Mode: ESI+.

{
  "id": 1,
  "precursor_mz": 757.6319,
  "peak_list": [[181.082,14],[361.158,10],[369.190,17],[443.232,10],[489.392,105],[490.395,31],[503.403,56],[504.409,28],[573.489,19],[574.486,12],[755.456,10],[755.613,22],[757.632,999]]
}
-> Ion formula probably C46H86NaO6+. A better scan would help confirm this. RT 634 s.

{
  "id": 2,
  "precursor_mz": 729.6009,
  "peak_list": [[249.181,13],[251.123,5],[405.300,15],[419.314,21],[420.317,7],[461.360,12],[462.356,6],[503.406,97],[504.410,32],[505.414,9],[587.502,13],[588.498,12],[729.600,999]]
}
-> Fragments: 503.406 C30H56NaO4+, 419.314 C26H43O4+, 405.300 C25H41O4+. C44H82NaO6+; most likely C44H82O6 as [M+Na]+. No structure assigned. Class: Glycerolipids. Confidence 0.89. RT 658 s.

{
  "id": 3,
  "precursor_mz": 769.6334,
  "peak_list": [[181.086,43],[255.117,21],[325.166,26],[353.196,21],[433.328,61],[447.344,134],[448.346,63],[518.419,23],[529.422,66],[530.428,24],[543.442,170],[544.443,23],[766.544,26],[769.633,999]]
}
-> Ion formula probably C49H85O6+. A better scan would help confirm this. RT 653 s.

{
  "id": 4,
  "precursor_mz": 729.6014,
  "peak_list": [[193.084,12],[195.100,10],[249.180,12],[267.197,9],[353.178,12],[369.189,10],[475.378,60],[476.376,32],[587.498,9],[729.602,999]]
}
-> Ion formula probably C46H81O6+. A better scan would help confirm this. RT 649 s.

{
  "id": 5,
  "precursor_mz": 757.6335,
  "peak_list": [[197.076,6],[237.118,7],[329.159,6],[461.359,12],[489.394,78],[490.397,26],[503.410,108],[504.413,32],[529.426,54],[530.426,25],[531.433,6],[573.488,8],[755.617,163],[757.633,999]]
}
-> Ion formula probably C46H86NaO6+. A better scan would help confirm this. RT 626 s.

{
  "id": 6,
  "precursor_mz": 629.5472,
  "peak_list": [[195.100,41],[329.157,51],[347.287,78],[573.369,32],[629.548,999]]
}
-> Ion formula probably C39H74NaO4+. This ion alone may not settle the call. RT 624 s.

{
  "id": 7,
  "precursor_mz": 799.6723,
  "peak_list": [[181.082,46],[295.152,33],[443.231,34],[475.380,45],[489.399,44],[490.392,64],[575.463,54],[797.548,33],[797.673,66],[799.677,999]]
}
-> Ion formula probably C49H90NaO6+. What was isolated is the M+2 isotope of that ion. RT 636 s.

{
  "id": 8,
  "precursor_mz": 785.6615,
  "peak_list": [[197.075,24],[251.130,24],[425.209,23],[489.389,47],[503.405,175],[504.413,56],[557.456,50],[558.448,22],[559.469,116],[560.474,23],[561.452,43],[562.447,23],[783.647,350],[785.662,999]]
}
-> Ion formula probably C48H90NaO6+. A better scan would help confirm this. Confidence 0.80. RT 652 s.

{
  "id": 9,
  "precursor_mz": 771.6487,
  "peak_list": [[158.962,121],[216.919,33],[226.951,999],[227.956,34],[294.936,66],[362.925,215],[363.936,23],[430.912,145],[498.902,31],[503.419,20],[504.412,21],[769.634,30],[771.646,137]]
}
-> Ion formula probably C47H88NaO6+. A better scan would help confirm this. Some main peaks are unassigned, so the spectrum may be mixed. RT 665 s.

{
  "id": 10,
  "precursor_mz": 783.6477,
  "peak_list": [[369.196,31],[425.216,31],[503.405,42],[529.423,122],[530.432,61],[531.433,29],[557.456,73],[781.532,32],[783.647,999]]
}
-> C48H88NaO6+; most likely C48H88O6 as [M+Na]+. No structure assigned. Class: Glycerolipids. Confidence 0.80. RT 642 s.

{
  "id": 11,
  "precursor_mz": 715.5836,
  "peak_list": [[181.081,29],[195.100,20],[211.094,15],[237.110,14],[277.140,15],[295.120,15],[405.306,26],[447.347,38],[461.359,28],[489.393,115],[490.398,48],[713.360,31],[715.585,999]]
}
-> Ion formula probably C43H80NaO6+. RT 617 s.

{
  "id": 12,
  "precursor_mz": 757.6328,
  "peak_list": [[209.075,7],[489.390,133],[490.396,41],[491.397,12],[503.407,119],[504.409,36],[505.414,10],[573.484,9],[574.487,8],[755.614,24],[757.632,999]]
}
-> Ion formula probably C46H86NaO6+. RT 631 s.

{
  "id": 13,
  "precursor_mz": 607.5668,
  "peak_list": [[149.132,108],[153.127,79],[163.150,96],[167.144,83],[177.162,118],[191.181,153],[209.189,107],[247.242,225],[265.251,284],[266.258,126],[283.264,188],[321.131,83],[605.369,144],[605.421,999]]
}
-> Composition C39H75O4+; not identified further. A better scan would help confirm this. RT 626 s.

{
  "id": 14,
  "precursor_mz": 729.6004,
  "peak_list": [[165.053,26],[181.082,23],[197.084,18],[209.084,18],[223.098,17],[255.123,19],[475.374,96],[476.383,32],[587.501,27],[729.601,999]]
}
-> Ion formula probably C46H81O6+. A better scan would help confirm this. RT 646 s.

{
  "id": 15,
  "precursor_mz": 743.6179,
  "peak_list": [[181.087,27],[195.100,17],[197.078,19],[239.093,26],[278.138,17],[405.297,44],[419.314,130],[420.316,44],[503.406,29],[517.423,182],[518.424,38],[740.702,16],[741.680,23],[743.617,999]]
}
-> Ion formula probably C45H84NaO6+. RT 629 s.

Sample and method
MS platform: maXis
Run type: standard
Material: synthetic acyl ester mixture with fatty acid C14:1
Method: LC-MS/MS, maXis Q-ToF, positive mode
Data set: Synthetic mixtures of acyl esters
Tags: acyl esters, lipid
